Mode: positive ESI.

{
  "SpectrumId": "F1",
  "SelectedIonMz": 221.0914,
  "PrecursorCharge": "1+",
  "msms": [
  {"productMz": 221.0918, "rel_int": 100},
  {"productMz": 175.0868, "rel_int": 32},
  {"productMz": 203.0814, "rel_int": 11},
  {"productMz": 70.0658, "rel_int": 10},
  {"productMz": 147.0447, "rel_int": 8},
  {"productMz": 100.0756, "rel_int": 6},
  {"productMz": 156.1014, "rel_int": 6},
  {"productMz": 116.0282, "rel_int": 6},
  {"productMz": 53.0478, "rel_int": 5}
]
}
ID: Ion C11H13N2O3+, likely [M+H]+ of C11H12N2O3; structure open. RT 28 s.
Peak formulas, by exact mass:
- 221.0918 C11H13N2O3+ (precursor)
- 203.0814 C11H11N2O2+ (loss of H2O)
- 175.0868 C10H11N2O+ (loss of CH2O2)
- 147.0447 C9H7O2+ (loss of C2H6N2O)
- 100.0756 C5H10NO+
- 70.0658 C4H8N+
Candidates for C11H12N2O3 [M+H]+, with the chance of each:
- 1-(pyridine-2-carbonyl)pyrrolidine-2-carboxylic acid, O=C(O)C1CCCN1C(=O)c1ccccn1, p=14%
- something else, p=86%

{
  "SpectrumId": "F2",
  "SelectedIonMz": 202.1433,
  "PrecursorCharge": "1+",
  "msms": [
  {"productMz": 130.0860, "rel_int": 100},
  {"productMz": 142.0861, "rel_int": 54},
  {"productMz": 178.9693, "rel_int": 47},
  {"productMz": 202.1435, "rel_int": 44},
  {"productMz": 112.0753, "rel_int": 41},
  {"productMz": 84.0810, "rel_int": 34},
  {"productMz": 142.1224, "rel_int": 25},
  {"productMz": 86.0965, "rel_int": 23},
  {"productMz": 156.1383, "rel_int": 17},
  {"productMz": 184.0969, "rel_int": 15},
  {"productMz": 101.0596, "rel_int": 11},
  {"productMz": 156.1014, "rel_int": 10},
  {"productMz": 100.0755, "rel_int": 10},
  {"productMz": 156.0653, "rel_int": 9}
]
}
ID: Ion C10H20NO3+, likely [M+H]+ of C10H19NO3; structure open. RT 29 s.
Peak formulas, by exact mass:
- 202.1435 C10H20NO3+ (precursor)
- 156.1383 C9H18NO+ (loss of CH2O2)
- 156.1014 C8H14NO2+ (loss of C2H6O)
- 142.1224 C8H16NO+ (loss of C2H4O2)
- 142.0861 C7H12NO2+ (loss of C3H8O)
- 130.0860 C6H12NO2+ (loss of C4H8O)
- 112.0753 C6H10NO+ (loss of C4H10O2)
- 101.0596 C5H9O2+
- 100.0755 C5H10NO+
- 86.0965 C5H12N+
- 84.0810 C5H10N+
Candidates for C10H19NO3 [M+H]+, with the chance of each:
- CC(=O)CC(C)NC(C(=O)O)C(C)C, p=30%
- something else, p=70%

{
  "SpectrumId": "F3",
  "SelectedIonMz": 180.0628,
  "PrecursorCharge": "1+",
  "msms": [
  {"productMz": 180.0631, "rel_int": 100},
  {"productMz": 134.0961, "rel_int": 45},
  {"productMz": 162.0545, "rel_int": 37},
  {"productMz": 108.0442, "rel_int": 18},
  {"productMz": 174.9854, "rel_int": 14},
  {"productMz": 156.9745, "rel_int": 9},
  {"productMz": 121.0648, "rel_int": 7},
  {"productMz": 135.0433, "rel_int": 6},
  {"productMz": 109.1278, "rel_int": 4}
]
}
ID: Ion formula C7H11NNaO3+; adduct and structure open. This ion alone may not settle the call. RT 30 s.

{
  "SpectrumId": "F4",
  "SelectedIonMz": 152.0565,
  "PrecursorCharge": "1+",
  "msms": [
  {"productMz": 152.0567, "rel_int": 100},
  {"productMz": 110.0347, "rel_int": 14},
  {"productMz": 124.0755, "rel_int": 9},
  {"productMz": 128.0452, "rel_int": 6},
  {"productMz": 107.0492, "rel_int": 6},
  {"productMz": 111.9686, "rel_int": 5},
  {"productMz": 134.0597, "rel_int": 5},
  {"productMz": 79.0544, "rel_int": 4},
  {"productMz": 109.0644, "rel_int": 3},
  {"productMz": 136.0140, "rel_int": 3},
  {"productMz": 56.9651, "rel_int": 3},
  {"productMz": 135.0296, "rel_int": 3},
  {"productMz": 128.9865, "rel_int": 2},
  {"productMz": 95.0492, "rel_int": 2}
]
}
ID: Ion formula C5H6N5O+; adduct and structure open. RT 30 s.

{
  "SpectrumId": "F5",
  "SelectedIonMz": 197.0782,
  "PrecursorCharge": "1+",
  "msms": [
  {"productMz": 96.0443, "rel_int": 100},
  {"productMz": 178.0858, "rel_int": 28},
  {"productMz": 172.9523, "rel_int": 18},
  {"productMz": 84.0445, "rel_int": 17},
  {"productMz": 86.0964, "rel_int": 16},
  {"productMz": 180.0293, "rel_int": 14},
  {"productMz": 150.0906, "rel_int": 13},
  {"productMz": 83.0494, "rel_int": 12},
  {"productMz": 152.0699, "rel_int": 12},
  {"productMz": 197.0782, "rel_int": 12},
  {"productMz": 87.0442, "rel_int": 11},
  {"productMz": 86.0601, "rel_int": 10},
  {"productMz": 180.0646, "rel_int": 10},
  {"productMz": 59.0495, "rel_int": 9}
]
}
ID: Fragments with one fitting formula: 87.0442 C4H7O2+, 86.0601 C4H8NO+, 83.0494 C5H7O+, 59.0495 C3H7O+. Formula: undetermined. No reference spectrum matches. RT 32 s.

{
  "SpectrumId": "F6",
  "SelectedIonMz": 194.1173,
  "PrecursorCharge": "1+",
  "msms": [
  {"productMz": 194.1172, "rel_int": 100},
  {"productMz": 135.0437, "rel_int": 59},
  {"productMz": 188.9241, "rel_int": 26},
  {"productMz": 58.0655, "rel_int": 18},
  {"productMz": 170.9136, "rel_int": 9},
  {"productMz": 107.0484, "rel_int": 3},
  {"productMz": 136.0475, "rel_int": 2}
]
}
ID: Tentatively (4-carboxyphenyl)methyl-trimethylazanium, C[N+](C)(C)Cc1ccc(C(=O)O)cc1 (C11H16NO2, [M]+). Likely class: Benzene and substituted derivatives. RT 33 s.
Peak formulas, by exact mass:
- 194.1172 C11H16NO2+ (precursor)
- 135.0437 C8H7O2+ (loss of C3H9N)
- 107.0484 C7H7O+ (loss of C4H9NO)
- 58.0655 C3H8N+
Candidates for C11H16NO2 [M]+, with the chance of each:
- (4-carboxyphenyl)methyl-trimethylazanium, C[N+](C)(C)Cc1ccc(C(=O)O)cc1, p=68%
- (3-carboxyphenyl)methyl-trimethylazanium, C[N+](C)(C)Cc1cccc(C(=O)O)c1, p=3%
- something else, p=29%

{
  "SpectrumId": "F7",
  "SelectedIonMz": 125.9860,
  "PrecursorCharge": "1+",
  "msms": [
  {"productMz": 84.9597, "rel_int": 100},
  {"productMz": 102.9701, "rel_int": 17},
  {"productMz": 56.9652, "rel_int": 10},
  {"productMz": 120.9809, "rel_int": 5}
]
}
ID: Reads as calcium adduct ion (CaC3H4NO2+). RT 34 s.

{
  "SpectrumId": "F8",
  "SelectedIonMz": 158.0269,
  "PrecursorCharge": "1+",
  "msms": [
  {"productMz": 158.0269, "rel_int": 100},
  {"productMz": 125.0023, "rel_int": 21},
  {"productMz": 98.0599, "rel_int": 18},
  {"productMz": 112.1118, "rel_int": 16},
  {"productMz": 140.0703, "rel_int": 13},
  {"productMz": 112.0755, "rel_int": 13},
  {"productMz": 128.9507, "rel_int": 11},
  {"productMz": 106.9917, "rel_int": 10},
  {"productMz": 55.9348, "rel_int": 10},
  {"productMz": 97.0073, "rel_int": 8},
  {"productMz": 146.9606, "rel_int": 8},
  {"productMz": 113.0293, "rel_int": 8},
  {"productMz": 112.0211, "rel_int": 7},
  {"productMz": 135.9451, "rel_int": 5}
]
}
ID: Ion formula probably C6H8NO2S+. This spectrum alone may not be enough to confirm it. RT 34 s.

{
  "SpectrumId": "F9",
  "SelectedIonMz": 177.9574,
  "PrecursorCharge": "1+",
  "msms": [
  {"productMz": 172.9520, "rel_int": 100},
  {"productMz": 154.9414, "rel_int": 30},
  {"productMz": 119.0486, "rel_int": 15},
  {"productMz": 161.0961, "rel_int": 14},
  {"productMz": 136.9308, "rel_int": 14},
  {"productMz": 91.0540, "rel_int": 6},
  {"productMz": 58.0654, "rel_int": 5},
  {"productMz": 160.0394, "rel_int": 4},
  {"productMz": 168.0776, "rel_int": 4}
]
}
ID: Likely inorganic or metal-containing ion. RT 34 s.

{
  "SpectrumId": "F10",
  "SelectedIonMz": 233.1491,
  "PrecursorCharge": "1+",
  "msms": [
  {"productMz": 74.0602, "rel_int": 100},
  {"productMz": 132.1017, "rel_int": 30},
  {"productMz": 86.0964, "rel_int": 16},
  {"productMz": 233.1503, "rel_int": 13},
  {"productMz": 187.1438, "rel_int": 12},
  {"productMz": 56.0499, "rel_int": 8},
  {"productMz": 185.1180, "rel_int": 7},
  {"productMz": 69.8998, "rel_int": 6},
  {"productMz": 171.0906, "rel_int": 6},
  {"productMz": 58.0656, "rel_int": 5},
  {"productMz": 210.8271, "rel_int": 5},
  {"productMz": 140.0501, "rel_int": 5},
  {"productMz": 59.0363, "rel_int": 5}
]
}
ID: Ion C10H21N2O4+, likely [M+H]+ of C10H20N2O4; structure open. Likely class: Carboxylic acids and derivatives. RT 35 s.
Peak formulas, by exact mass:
- 233.1503 C10H21N2O4+ (precursor)
- 187.1438 C9H19N2O2+ (loss of CH2O2)
- 132.1017 C6H14NO2+
- 86.0964 C5H12N+
- 74.0602 C3H8NO+
- 58.0656 C3H8N+
- 56.0499 C3H6N+
Candidates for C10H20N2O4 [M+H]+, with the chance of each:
- Threonylleucine, CC(C)CC(NC(=O)C(N)C(C)O)C(=O)O, p=30%
- Thr-Ile, CCC(C)C(NC(=O)C(N)C(C)O)C(=O)O, p=10%
- something else, p=60%

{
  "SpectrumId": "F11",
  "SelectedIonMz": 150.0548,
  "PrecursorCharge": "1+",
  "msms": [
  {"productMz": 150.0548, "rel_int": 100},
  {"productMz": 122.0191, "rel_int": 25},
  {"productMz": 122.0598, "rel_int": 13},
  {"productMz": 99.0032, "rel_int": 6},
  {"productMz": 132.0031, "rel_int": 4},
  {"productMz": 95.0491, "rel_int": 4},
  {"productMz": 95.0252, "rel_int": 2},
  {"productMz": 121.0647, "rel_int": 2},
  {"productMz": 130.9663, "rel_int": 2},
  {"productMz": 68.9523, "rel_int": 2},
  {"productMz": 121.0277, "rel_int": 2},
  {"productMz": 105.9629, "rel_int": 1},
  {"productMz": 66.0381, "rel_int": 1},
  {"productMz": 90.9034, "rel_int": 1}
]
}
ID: Ion formula C8H8NO2+; adduct and structure open. RT 37 s.

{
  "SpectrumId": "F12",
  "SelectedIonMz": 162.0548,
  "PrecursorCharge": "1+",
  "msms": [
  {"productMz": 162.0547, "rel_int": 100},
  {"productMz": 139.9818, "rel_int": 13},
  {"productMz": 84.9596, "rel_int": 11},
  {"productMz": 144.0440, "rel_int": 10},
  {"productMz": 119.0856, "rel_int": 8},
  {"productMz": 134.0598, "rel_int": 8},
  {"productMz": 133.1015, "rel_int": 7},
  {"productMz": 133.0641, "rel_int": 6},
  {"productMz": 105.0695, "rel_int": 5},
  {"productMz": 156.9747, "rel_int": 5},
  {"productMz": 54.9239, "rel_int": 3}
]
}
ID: Ion formula C9H8NO2+; adduct and structure open. This scan alone may not settle the call. RT 37 s.

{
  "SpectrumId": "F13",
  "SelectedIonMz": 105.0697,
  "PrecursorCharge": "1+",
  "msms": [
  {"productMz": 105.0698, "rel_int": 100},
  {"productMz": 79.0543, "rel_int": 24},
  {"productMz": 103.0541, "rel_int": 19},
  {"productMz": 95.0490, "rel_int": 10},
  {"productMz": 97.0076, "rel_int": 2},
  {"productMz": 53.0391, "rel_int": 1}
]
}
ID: Ion formula C8H9+; adduct and structure open. RT 38 s.

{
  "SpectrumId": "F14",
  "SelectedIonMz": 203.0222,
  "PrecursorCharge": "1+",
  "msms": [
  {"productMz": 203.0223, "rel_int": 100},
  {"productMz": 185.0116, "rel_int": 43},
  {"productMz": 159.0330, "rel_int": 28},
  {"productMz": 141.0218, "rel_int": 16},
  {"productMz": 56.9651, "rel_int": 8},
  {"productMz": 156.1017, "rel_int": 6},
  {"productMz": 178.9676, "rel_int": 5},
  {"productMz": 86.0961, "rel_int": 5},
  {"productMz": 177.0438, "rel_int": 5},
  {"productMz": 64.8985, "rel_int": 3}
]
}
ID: Reads as calcium adduct ion (CaC6H11O5+). RT 41 s.

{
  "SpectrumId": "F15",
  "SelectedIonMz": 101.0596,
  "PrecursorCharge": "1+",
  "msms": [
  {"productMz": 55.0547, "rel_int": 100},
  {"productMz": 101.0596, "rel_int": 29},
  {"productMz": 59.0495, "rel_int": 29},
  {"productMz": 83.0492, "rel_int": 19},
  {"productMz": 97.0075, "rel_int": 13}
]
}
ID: Tentatively 5-valerolactone, O=C1CCCCO1 (C5H8O2, [M+H]+). Likely class: Lactones. RT 41 s.
Peak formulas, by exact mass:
- 101.0596 C5H9O2+ (precursor)
- 83.0492 C5H7O+ (loss of H2O)
- 59.0495 C3H7O+ (loss of C2H2O)
- 55.0547 C4H7+ (loss of CH2O2)
Candidates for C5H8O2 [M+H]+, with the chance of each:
- 5-valerolactone, O=C1CCCCO1, p=64%
- Gamma-Valerolactone, CC1CCC(=O)O1, p=5%
- something else, p=31%

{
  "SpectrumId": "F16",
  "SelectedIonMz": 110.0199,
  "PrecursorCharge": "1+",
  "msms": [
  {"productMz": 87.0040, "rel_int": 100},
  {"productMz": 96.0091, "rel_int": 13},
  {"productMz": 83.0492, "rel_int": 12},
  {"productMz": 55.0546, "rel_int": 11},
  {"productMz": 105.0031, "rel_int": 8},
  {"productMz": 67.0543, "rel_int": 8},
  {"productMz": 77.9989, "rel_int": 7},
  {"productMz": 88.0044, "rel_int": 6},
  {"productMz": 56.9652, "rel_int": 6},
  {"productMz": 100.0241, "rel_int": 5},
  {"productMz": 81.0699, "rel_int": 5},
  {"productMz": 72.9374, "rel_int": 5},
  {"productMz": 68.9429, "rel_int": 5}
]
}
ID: Reads as magnesium adduct ion (MgC2H4N3O+). This scan alone may not settle the call. RT 42 s.

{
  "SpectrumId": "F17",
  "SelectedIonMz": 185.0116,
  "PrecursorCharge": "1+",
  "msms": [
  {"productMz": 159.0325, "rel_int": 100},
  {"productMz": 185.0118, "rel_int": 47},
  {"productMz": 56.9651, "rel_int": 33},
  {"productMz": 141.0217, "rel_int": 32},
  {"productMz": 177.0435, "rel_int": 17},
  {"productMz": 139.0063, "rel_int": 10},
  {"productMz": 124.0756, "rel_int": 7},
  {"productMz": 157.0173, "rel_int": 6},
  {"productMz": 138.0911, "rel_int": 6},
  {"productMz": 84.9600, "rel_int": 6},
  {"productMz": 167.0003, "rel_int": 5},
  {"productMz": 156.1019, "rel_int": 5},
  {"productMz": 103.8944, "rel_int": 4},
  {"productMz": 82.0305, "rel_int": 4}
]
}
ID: Reads as calcium adduct ion (CaC6H9O4+). RT 42 s.

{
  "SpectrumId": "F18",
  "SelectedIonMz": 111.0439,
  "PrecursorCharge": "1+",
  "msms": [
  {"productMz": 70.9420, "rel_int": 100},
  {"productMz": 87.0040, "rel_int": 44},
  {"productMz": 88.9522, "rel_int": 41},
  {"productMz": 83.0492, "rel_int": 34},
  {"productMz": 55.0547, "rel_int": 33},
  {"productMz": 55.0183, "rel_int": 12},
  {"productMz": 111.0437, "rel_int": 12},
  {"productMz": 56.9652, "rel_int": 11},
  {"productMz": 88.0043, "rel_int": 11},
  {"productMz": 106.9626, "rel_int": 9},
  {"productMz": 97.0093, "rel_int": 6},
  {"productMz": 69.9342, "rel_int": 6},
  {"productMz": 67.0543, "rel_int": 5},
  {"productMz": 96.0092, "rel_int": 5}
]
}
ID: Ion formula C6H7O2+; adduct and structure open. Some main peaks are unassigned, so the spectrum may be mixed. RT 42 s.

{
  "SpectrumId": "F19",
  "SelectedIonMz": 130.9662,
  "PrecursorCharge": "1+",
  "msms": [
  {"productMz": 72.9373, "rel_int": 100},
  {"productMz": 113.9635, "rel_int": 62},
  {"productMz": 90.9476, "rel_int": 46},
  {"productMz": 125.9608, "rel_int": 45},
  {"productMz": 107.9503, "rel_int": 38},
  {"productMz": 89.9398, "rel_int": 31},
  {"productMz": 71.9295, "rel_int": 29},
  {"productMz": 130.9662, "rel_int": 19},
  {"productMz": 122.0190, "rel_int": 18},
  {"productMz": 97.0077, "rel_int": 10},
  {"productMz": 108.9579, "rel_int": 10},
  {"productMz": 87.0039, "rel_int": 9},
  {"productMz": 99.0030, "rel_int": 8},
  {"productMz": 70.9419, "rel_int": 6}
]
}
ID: Likely inorganic or metal-containing ion. RT 45 s.

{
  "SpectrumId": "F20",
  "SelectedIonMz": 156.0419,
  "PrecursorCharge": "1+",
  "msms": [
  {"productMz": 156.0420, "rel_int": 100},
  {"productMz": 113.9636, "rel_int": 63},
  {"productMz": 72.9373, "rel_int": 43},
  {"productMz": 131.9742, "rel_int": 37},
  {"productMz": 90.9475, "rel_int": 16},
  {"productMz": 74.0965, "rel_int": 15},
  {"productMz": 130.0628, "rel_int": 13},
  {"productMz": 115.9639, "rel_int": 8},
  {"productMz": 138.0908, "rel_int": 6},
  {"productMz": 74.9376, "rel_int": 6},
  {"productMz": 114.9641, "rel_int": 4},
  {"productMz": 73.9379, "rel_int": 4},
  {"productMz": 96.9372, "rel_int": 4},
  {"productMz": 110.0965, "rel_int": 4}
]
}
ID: Formula: undetermined. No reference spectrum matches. RT 48 s.

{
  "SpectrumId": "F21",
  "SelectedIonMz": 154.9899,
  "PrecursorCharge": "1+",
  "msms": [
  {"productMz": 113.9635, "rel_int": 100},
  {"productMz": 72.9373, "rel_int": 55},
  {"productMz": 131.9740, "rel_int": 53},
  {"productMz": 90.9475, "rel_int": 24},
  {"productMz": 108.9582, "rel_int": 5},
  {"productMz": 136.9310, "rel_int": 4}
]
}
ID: Likely inorganic or metal-containing ion. RT 57 s.

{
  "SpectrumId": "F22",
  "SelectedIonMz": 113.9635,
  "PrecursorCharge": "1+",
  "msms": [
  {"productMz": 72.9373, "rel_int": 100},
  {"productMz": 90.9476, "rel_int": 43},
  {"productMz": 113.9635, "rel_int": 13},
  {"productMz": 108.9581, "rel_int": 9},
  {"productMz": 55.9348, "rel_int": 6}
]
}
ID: Reads as iron adduct ion (FeC2H4NO+). RT 61 s.

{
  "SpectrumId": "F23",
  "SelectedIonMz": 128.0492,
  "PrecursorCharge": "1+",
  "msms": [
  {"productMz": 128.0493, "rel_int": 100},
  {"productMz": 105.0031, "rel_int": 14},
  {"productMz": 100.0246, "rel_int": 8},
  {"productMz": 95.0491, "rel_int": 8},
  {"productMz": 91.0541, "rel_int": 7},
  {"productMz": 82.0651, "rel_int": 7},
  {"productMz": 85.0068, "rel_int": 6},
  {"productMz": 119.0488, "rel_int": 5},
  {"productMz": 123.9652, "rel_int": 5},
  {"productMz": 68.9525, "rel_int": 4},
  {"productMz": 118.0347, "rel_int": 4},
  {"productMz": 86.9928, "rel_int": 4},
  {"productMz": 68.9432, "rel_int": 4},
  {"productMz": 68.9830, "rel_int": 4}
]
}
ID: Ion formula C9H6N+; adduct and structure open. This ion alone may not settle the call. RT 63 s.

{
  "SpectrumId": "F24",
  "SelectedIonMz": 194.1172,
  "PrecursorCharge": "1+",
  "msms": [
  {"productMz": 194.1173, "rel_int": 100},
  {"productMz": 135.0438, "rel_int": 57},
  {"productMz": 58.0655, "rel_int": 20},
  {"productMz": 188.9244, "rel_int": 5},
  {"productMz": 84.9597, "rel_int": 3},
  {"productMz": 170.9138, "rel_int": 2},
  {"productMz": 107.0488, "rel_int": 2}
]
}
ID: Tentatively (4-carboxyphenyl)methyl-trimethylazanium, C[N+](C)(C)Cc1ccc(C(=O)O)cc1 (C11H16NO2, [M]+). RT 63 s.
Peak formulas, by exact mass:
- 194.1173 C11H16NO2+ (precursor)
- 135.0438 C8H7O2+ (loss of C3H9N)
- 107.0488 C7H7O+ (loss of C4H9NO)
- 58.0655 C3H8N+
Candidates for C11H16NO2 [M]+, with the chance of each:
- (4-carboxyphenyl)methyl-trimethylazanium, C[N+](C)(C)Cc1ccc(C(=O)O)cc1, p=57%
- (3-carboxyphenyl)methyl-trimethylazanium, C[N+](C)(C)Cc1cccc(C(=O)O)c1, p=6%
- something else, p=37%

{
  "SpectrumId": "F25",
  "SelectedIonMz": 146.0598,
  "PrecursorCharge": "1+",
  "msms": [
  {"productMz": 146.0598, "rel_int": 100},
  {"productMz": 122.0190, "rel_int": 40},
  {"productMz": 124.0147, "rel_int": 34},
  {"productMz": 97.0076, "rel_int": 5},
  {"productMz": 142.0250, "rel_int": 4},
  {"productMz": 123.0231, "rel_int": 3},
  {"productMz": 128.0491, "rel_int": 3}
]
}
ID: Ion formula C9H8NO+; adduct and structure open. RT 64 s.

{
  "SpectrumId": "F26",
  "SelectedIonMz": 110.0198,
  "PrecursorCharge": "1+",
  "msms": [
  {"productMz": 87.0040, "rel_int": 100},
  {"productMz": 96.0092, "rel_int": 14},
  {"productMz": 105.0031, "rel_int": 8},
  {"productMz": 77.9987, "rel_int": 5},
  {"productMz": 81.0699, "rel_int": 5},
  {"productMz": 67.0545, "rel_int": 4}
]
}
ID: Reads as magnesium adduct ion (MgC2H4N3O+). This scan alone may not settle the call. RT 72 s.

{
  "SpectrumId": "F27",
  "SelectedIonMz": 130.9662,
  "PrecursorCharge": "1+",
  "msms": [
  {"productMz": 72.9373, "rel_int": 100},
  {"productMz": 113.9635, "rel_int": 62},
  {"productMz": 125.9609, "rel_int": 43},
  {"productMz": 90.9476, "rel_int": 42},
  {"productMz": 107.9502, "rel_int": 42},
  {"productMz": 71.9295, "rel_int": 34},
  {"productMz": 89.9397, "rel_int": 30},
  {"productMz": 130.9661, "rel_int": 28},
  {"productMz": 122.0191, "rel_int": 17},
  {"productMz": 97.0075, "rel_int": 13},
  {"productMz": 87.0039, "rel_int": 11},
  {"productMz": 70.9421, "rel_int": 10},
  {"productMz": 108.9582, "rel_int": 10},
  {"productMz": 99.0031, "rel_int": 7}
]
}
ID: Likely inorganic or metal-containing ion. RT 75 s.

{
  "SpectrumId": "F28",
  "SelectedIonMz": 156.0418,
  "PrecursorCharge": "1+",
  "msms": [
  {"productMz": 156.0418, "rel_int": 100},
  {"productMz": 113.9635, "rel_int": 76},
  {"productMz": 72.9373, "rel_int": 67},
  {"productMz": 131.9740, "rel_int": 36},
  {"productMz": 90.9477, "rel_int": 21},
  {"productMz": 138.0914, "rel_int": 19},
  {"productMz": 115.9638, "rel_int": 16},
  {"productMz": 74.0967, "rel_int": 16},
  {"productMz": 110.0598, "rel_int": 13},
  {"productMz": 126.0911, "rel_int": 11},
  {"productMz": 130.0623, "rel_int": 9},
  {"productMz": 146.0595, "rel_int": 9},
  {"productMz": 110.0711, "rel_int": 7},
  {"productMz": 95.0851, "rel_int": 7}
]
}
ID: Ion formula probably C8H7NNaO+. This ion alone may not settle the call. Some main peaks are unassigned, so the spectrum may be mixed. RT 79 s.

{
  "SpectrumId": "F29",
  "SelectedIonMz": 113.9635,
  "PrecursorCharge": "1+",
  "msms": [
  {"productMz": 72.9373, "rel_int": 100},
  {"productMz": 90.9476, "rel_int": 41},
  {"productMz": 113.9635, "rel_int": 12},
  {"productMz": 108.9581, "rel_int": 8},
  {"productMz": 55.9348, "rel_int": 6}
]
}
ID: Likely inorganic or metal-containing ion. RT 95 s.

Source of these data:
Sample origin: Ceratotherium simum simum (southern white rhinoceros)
Acquired on: Q Exactive
Preparation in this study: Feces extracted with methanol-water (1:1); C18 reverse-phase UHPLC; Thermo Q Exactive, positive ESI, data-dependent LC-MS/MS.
Sample: latitude and longitude as deposited: 32.88 N, 117.23 W; method: C18 reverse phase, positive ESI, Q Exactive; sex: female; health: healthy; material: feces; extract: methanol-water (1:1); setting: zoo
Dataset: SD Zoo - Rhino fecal samples 2019
Keywords: Rhino, fecal
Repository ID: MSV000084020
